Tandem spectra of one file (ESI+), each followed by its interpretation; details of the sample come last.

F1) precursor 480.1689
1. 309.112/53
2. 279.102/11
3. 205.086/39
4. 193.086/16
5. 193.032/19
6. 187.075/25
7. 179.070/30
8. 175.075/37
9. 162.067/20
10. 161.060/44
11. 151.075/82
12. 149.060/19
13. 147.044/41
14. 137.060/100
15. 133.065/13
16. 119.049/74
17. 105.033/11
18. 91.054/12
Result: Best ion formula, uncertain: C23H30NO8S+. Estimated probability 0.79. tR 8.3 min.
Fragment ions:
309.112 = C19H17O4+ loss of C4H13NO4S
279.102 = C18H15O3+
205.086 = C12H13O3+
193.086 = C11H13O3+
193.032 = C10H9O2S+
187.075 = C12H11O2+
179.070 = C10H11O3+
175.075 = C11H11O2+
162.067 = C10H10O2+•
161.060 = C10H9O2+
151.075 = C9H11O2+
149.060 = C9H9O2+
147.044 = C9H7O2+
137.060 = C8H9O2+
133.065 = C9H9O+
119.049 = C8H7O+
105.033 = C7H5O+
91.054 = C7H7+

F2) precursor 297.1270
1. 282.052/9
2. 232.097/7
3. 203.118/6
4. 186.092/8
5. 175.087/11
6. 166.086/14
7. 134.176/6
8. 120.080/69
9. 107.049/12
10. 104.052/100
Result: [M+H]+ of C14H20N2O3S; a weak lead is H-Met-Phe-OH, CSCCC(N)C(=O)NC(Cc1ccccc1)C(=O)O or something close to it. Likely class: Carboxylic acids and derivatives. Estimated probability 0.66. tR 8.3 min.
Fragment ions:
232.097 = C13H14NO3+ loss of CH7NS
203.118 = C12H15N2O+ loss of C2H6O2S
175.087 = C10H11N2O+ loss of C4H10O2S
166.086 = C9H12NO2+ loss of C5H9NOS
120.080 = C8H10N+ loss of C6H11NO3S
107.049 = C7H7O+ loss of C7H14N2O2S
104.052 = C4H10NS+ loss of C10H11NO3
Ranked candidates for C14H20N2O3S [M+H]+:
0.66 H-Met-Phe-OH, CSCCC(N)C(=O)NC(Cc1ccccc1)C(=O)O
0.34 other

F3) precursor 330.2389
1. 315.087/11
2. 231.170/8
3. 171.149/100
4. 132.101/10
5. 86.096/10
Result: Likely formula C16H31N3O4 ([M+H]+, ion C16H32N3O4+). Estimated probability 0.88. tR 8.3 min.
Fragment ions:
231.170 = C11H23N2O3+ loss of C5H9NO
171.149 = C9H19N2O+ loss of C7H13NO3
132.101 = C6H14NO2+ loss of C10H18N2O2
86.096 = C5H12N+
Ranked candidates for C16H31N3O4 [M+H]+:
0.40 Val-Val-Ile, CCC(C)C(NC(=O)C(NC(=O)C(N)C(C)C)C(C)C)C(=O)O
0.04 COC(=O)C(NC(=O)C(NC(=O)C(N)C(C)C)C(C)C)C(C)C
0.04 Val-Val-Leu, CC(C)CC(NC(=O)C(NC(=O)C(N)C(C)C)C(C)C)C(=O)O
0.52 other

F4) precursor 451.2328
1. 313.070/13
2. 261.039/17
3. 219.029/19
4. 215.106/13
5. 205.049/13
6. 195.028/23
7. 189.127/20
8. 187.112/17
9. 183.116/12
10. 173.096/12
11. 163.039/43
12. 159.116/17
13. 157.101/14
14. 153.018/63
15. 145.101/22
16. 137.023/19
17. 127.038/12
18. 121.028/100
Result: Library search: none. No confident formula. Low-mass fragments fit 159.116 C12H15+, 157.101 C12H13+, 145.101 C11H13+, 127.038 C6H7O3+. tR 8.4 min.

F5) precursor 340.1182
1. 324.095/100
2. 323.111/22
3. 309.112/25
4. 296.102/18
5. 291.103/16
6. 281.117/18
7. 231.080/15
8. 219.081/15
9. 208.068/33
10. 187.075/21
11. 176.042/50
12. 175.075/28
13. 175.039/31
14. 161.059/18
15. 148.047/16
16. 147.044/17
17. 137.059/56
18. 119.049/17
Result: Ion formula C19H18NO5+; adduct and structure open. A better scan would help confirm this. tR 8.4 min.

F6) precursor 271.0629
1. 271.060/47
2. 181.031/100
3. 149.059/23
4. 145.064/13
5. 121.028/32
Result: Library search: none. Candidate ion formulas, none certain: C12H15O5S+, score 0.57. If right, neutral C12H14O5S, [M+H]+. Assuming C12H15O5S+: peaks explained: 181.031 C9H9O2S+, 149.059 C9H9O2+, 145.064 C10H9O+, 121.028 C7H5O2+. tR 8.2 min.

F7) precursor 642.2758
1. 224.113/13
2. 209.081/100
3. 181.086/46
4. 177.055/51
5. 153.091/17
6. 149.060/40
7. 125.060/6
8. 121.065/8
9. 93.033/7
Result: Likely formula C30H40O14 ([M+NH4]+, ion C30H44NO14+). Estimated probability 0.90. tR 8.3 min.
Fragment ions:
224.113 = C8H18NO6+
209.081 = C11H13O4+
181.086 = C10H13O3+
177.055 = C10H9O3+
153.091 = C9H13O2+
149.060 = C9H9O2+
125.060 = C7H9O2+
121.065 = C8H9O+
93.033 = C6H5O+

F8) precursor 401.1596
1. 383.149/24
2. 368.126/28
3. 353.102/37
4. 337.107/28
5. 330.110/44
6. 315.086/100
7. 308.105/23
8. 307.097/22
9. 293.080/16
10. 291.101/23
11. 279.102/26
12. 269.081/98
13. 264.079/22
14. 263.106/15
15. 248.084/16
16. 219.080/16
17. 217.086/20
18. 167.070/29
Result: Likely formula C22H24O7 ([M+H]+, ion C22H25O7+). tR 8.3 min.

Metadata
Mass spectrometer: Orbitrap Fusion
Method: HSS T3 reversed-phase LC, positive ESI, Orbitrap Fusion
Run type: pooled QC
Project: Sorghum Root Metabolomics
Accession: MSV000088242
